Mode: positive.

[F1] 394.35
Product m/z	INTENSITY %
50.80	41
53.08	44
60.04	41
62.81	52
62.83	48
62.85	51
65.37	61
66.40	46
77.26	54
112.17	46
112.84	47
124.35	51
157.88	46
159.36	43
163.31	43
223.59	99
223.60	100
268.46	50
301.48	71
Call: Ion formula C21H48NO5+; adduct and structure open. This scan alone may not settle the call. RT = 978 s CE 30.

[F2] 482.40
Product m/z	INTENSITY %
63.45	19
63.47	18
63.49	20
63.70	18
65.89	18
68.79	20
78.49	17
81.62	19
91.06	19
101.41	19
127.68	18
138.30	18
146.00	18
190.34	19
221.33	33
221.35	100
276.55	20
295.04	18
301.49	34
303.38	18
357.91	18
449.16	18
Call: Ion formula C25H56NO7+; adduct and structure open. This scan alone may not settle the call. RT = 985 s CE 30.

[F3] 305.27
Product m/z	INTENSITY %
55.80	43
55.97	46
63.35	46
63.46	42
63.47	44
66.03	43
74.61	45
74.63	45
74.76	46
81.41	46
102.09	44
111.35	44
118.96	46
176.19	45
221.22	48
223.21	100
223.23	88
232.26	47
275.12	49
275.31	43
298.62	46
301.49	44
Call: Best ion formula, uncertain: C17H37O4+. Another ion of the same compound would help confirm this. RT = 967 s CE 30.

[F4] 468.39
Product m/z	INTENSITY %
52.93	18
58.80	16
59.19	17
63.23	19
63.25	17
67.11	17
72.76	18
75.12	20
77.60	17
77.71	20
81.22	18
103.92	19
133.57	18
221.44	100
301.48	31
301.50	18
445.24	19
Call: Ion formula C24H54NO7+; adduct and structure open. This scan alone may not settle the call. RT = 981 s CE 30.

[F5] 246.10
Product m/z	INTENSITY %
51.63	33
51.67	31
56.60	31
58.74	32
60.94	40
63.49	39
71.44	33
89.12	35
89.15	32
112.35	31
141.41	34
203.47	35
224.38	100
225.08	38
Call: Probably not a sample metabolite as such: calcium adduct ion, CaC9H20NO4+. This scan alone may not settle the call. Confidence 0.84. RT = 981 s CE 30.

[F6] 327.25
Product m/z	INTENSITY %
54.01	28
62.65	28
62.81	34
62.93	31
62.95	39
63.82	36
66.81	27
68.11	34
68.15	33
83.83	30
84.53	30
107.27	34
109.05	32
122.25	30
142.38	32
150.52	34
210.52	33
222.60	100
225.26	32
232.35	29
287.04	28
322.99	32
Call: Best ion formula, uncertain: C17H36NaO4+. Another ion of the same compound would help confirm this. RT = 977 s CE 30.

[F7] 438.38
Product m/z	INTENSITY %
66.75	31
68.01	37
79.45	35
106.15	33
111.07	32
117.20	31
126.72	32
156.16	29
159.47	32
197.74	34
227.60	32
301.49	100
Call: Ion formula C23H52NO6+; adduct and structure open. This scan alone may not settle the call. RT = 979 s CE 30.

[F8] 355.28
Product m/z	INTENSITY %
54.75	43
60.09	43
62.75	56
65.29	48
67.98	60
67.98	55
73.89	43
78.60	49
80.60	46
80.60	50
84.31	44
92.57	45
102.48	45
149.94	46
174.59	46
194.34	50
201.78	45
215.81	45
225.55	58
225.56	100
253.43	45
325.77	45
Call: Ion formula C19H40NaO4+; adduct and structure open. Another ion of the same compound would help confirm this. RT = 989 s CE 30.

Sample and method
Mass spectrometer: Thermo Q Exactive HF-X Orbitrap
Preparation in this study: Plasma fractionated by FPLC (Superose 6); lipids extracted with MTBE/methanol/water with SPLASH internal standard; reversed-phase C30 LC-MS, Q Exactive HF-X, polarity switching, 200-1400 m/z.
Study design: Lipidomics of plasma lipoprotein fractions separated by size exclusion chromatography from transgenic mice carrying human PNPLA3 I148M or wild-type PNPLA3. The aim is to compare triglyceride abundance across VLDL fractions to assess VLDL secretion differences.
This injection: run type: pooled QC; method: reversed phase C30, polarity switching; chromatography: Reversed phase; Thermo Accucore C30 (150 x 2.1 mm, 2.6 µm); sample source: Plasma VLDL Fraction
Project: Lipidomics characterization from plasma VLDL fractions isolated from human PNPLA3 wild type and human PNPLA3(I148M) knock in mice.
